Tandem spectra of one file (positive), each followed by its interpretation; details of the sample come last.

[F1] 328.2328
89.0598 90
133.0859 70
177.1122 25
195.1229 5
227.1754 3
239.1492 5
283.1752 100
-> [M+NH4]+ of C14H30O7; best candidate, uncertain: CCOCCOCCOCCOCCOCCOCCO. Estimated probability 0.63. RT 2.9 min.
Ranked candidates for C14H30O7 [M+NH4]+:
- 0.63 CCOCCOCCOCCOCCOCCOCCO
- 0.37 none of these
Peaks:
- 89.0598 C4H9O2+
- 133.0859 C6H13O3+
- 177.1122 C8H17O4+
- 195.1229 C8H19O5+
- 239.1492 C10H23O6+
- 283.1752 C12H27O7+

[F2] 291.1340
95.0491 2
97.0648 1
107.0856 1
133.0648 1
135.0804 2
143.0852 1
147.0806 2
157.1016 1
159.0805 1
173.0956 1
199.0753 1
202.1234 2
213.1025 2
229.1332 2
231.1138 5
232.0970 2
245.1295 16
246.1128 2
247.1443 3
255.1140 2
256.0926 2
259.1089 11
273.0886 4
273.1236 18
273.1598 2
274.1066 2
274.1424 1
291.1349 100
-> Ion C15H19N2O4+, likely [M+H]+ of C15H18N2O4; structure open. Estimated probability 0.77. RT 2.8 min.
Peaks:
- 95.0491 C6H7O+
- 97.0648 C6H9O+
- 107.0856 C8H11+
- 133.0648 C9H9O+
- 135.0804 C9H11O+
- 143.0852 C11H11+
- 147.0806 C10H11O+
- 157.1016 C12H13+
- 159.0805 C11H11O+
- 173.0956 C12H13O+
- 199.0753 C13H11O2+
- 202.1234 C13H16NO+
- 213.1025 C13H13N2O+
- 229.1332 C14H17N2O+
- 231.1138 C13H15N2O2+
- 232.0970 C13H14NO3+
- 245.1295 C14H17N2O2+
- 246.1128 C14H16NO3+
- 247.1443 C14H19N2O2+
- 273.1236 C15H17N2O3+
- 274.1066 C15H16NO4+
- 291.1349 precursor

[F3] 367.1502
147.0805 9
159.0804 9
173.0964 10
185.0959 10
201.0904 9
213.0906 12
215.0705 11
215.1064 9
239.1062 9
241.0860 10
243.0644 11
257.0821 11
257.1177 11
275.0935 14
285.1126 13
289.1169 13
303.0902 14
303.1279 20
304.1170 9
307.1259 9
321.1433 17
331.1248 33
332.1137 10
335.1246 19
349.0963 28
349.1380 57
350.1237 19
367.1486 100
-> Best ion formula, uncertain: C17H23N2O7+. Another ion of the same compound would help confirm this. RT 2.9 min.

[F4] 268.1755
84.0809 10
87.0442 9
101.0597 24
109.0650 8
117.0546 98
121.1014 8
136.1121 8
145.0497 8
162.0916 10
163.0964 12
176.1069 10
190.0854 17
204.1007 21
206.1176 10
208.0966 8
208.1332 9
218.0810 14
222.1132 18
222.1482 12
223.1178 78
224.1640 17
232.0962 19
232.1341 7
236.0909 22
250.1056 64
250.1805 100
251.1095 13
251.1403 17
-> Ion formula C11H26NO6+; adduct and structure open. This scan alone may not settle the call. RT 2.8 min.

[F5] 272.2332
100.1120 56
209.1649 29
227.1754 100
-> Neutral losses: C2H7N to 227.1754. Tentative formulas, best first: C14H30N3O2+ (score 0.88, explains 100%). The first would be C14H29N3O2 as [M+H]+. Assuming C14H30N3O2+: fragments: 227.1754 C12H23N2O2+, 209.1649 C12H21N2O+, 100.1120 C6H14N+. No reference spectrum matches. RT 2.9 min.

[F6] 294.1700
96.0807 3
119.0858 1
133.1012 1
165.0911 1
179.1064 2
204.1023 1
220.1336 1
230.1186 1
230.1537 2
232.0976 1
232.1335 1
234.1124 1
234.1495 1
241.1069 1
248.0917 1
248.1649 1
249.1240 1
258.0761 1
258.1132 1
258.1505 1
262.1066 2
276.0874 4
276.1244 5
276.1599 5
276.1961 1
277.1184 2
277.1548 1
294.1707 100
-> Ion formula C16H24NO4+; adduct and structure open. Estimated probability 0.95. RT 2.8 min.
Peaks:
- 96.0807 C6H10N+
- 119.0858 C9H11+
- 133.1012 C10H13+
- 165.0911 C10H13O2+
- 179.1064 C11H15O2+
- 204.1023 C12H14NO2+
- 220.1336 C13H18NO2+
- 230.1186 C14H16NO2+
- 230.1537 C15H20NO+
- 232.0976 C13H14NO3+
- 232.1335 C14H18NO2+
- 234.1124 C13H16NO3+
- 234.1495 C14H20NO2+
- 248.1649 C15H22NO2+
- 276.1599 C16H22NO3+
- 294.1707 precursor

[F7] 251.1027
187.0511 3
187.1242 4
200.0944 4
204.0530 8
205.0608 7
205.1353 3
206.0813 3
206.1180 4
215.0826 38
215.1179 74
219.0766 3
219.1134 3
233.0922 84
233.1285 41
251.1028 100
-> Best ion formula, uncertain: C12H15N2O4+. Estimated probability 0.64. RT 2.9 min.
Peaks:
- 205.0608 C10H9N2O3+
- 215.0826 C12H11N2O2+
- 233.0922 C12H13N2O3+
- 251.1028 precursor

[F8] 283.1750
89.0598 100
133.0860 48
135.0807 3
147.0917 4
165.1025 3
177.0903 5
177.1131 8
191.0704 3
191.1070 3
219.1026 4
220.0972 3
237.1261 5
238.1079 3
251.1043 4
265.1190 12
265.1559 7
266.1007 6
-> Low-mass fragments fit 133.0860 C6H13O3+, 89.0598 C4H9O2+. Possible markers: 133.0860 (polyethylene glycol unit), 89.0598 (polyethylene glycol unit). Tentative formulas, best first: C12H27O7+ (score 0.21, explains 38%). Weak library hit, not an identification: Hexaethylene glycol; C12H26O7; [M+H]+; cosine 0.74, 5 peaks. RT 3.0 min.

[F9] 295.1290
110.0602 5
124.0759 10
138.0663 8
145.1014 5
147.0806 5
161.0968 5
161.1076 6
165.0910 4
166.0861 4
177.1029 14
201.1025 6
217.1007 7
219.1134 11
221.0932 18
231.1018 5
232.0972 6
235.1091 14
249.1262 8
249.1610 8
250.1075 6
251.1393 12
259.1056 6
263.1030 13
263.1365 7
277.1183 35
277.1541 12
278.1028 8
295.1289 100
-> Ion C14H19N2O5+, likely [M+H]+ of C14H18N2O5; structure open. Estimated probability 0.83. RT 3.1 min.
Peaks:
- 110.0602 C6H8NO+
- 124.0759 C7H10NO+
- 145.1014 C11H13+
- 147.0806 C10H11O+
- 161.0968 C11H13O+
- 161.1076 C10H13N2+
- 165.0910 C10H13O2+
- 166.0861 C9H12NO2+
- 177.1029 C10H13N2O+
- 201.1025 C12H13N2O+
- 219.1134 C12H15N2O2+
- 232.0972 C13H14NO3+
- 250.1075 C13H16NO4+
- 251.1393 C13H19N2O3+
- 263.1030 C13H15N2O4+
- 277.1183 C14H17N2O4+
- 278.1028 C14H16NO5+
- 295.1289 precursor

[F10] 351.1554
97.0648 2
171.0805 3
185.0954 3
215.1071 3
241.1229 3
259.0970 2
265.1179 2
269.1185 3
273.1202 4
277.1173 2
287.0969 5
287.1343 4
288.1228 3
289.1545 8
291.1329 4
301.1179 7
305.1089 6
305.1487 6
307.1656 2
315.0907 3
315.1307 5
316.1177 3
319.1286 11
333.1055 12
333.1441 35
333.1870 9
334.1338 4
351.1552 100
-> Best ion formula, uncertain: C17H23N2O6+. Estimated probability 0.85. RT 3.1 min.
Peaks:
- 97.0648 C6H9O+
- 171.0805 C12H11O+
- 185.0954 C13H13O+
- 215.1071 C14H15O2+
- 241.1229 C16H17O2+
- 259.0970 C15H15O4+
- 265.1179 C13H17N2O4+
- 273.1202 C12H19NO6+•
- 288.1228 C16H18NO4+
- 289.1545 C16H21N2O3+
- 301.1179 C16H17N2O4+
- 307.1656 C16H23N2O4+
- 316.1177 C17H18NO5+
- 319.1286 C16H19N2O5+
- 333.1441 C17H21N2O5+
- 351.1552 precursor

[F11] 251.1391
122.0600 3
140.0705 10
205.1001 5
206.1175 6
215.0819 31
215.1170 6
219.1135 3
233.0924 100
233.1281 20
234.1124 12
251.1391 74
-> Ion C13H19N2O3+, likely [M+H]+ of C13H18N2O3; structure open. RT 2.8 min.

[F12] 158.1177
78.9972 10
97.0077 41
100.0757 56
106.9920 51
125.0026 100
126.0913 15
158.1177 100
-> Ion formula C8H16NO2+; adduct and structure open. Much of the strong signal is not assigned to this ion. RT 2.8 min.

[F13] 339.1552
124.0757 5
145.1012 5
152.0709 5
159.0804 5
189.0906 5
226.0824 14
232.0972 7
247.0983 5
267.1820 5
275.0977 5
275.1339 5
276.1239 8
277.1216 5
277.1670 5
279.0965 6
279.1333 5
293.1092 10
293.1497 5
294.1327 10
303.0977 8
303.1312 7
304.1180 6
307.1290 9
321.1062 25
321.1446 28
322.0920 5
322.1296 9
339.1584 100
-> Neutral losses: NH3 to 322.1296, H2O to 321.1446, CH4O to 307.1290, CH3NO to 294.1327. Low-mass fragments fit 152.0709 C8H10NO2+, 145.1012 C11H13+, 124.0757 C7H10NO+. Formula: undetermined. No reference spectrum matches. RT 2.8 min.

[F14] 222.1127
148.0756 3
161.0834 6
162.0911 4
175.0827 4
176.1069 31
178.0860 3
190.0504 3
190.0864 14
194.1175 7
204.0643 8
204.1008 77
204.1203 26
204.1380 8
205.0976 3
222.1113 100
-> Best ion formula, uncertain: C12H16NO3+. The call may need more than this one scan. RT 3.2 min.

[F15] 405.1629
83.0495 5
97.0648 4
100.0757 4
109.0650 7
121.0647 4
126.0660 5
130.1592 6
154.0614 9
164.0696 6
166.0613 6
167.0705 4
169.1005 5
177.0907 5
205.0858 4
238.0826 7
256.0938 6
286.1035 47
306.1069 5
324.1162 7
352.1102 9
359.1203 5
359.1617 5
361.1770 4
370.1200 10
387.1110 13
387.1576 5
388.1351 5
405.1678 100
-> Neutral losses: C2H6O to 359.1203. Low-mass fragments fit 167.0705 C9H11O3+, 154.0614 C6H8N3O2+, 130.1592 C8H20N+, 126.0660 C5H8N3O+, 121.0647 C8H9O+, 109.0650 C7H9O+, 100.0757 C5H10NO+, 97.0648 C6H9O+, 83.0495 C5H7O+. Tentative formulas, best first: C16H29N4O4S2+ (score 0.15, explains 66%). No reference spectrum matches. RT 3.1 min.

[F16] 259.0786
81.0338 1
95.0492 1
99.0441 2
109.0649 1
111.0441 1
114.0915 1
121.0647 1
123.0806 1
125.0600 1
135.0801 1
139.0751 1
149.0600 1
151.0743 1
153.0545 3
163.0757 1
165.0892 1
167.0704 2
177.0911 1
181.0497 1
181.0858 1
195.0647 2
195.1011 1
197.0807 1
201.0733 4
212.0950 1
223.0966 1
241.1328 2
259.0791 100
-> Ion C9H16NaO7+, likely [M+Na]+ of C9H16O7; structure open. Another ion of the same compound would help confirm this. Estimated probability 0.89. RT 2.9 min.
Peaks:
- 81.0338 C5H5O+
- 95.0492 C6H7O+
- 99.0441 C5H7O2+
- 109.0649 C7H9O+
- 111.0441 C6H7O2+
- 121.0647 C8H9O+
- 125.0600 C7H9O2+
- 139.0751 C8H11O2+
- 153.0545 C8H9O3+
- 167.0704 C9H11O3+
- 181.0497 C9H9O4+
- 201.0733 C7H14NaO5+
- 259.0791 precursor

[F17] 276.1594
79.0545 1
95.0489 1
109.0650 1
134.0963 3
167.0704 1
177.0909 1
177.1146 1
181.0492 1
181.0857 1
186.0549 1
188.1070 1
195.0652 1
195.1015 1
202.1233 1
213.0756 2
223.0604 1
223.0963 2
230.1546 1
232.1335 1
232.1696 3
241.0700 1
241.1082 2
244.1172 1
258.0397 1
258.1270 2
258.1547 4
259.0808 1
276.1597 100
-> Ion C16H22NO3+, likely [M+H]+ of C16H21NO3; structure open. Estimated probability 0.77. RT 2.9 min.
Peaks:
- 79.0545 C6H7+
- 95.0489 C6H7O+
- 109.0650 C7H9O+
- 134.0963 C9H12N+
- 167.0704 C9H11O3+
- 177.0909 C11H13O2+
- 181.0857 C10H13O3+
- 188.1070 C12H14NO+
- 195.1015 C11H15O3+
- 202.1233 C13H16NO+
- 230.1546 C15H20NO+
- 232.1335 C14H18NO2+
- 232.1696 C15H22NO+
- 276.1597 precursor

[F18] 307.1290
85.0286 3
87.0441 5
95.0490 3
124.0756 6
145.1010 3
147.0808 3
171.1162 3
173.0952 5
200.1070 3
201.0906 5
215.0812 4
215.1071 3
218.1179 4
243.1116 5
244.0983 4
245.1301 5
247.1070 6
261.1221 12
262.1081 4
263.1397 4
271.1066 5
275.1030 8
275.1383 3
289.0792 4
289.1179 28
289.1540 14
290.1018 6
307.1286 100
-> Best ion formula, uncertain: C15H19N2O5+. Estimated probability 0.85. RT 3.1 min.
Peaks:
- 85.0286 C4H5O2+
- 87.0441 C4H7O2+
- 95.0490 C6H7O+
- 124.0756 C7H10NO+
- 145.1010 C11H13+
- 147.0808 C10H11O+
- 171.1162 C13H15+
- 200.1070 C13H14NO+
- 201.0906 C13H13O2+
- 215.0812 C12H11N2O2+
- 215.1071 C14H15O2+
- 218.1179 C13H16NO2+
- 247.1070 C13H15N2O3+
- 262.1081 C14H16NO4+
- 263.1397 C14H19N2O3+
- 275.1030 C14H15N2O4+
- 289.1179 C15H17N2O4+
- 290.1018 C15H16NO5+
- 307.1286 precursor

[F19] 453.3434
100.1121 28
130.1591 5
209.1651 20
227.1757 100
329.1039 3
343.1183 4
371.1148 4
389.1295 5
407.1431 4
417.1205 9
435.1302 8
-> Best ion formula, uncertain: C24H45N4O4+. This scan alone may not settle the call. Estimated probability 0.76. RT 3.0 min.
Peaks:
- 100.1121 C6H14N+
- 130.1591 C8H20N+
- 209.1651 C12H21N2O+
- 227.1757 C12H23N2O2+

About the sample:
Source given for the study: environmental samples
Mass spectrometer: Q Exactive
Sample: material: seawater dissolved organic matter extract; extract: PPL solid-phase extraction, methanol eluate; setting: dark incubation experiment
Dataset: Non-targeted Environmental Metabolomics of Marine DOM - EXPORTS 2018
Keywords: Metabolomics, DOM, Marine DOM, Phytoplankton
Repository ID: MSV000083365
